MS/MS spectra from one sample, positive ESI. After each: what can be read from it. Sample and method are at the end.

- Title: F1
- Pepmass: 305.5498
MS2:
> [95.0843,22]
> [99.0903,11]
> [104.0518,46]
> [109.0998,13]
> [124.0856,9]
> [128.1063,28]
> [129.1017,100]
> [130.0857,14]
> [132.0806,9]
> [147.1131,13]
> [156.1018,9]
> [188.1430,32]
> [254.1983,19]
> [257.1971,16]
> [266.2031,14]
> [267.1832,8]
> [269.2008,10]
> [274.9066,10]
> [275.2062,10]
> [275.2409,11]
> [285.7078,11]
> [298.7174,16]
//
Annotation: By mass alone: 99.0903 C5H11N2+. tR 404 s.

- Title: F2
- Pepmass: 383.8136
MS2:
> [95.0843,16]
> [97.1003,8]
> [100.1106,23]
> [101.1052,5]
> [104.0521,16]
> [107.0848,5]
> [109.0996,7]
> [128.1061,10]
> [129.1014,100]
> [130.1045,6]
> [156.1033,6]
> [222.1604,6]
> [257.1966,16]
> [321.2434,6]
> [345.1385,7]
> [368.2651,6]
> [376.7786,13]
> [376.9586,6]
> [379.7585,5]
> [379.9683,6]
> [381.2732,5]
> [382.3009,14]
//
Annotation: By mass alone: 101.1052 C5H13N2+, 100.1106 C6H14N+, 97.1003 C7H13+. tR 407 s.

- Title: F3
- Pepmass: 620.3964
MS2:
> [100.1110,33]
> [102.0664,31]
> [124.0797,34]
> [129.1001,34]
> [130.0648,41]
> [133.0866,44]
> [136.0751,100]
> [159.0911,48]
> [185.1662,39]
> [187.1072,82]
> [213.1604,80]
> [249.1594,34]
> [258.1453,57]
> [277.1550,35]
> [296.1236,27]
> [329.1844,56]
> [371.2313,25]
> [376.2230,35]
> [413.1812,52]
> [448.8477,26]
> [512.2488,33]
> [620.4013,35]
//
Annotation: Likely formula C32H53N5O7 ([M+H]+, ion C32H54N5O7+). This scan alone may not settle the call. tR 421 s.

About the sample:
Organism: Photorhabdus or Xenorhabdus
MS platform: impact
Preparation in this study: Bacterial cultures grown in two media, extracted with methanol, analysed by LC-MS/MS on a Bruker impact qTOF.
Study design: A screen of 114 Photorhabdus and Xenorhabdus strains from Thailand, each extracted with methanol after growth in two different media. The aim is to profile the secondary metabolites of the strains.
Method: Bruker impact qTOF LC-MS/MS
Material: bacterial culture extract
Extract: methanol
Title: PhotoXeno Thai screen
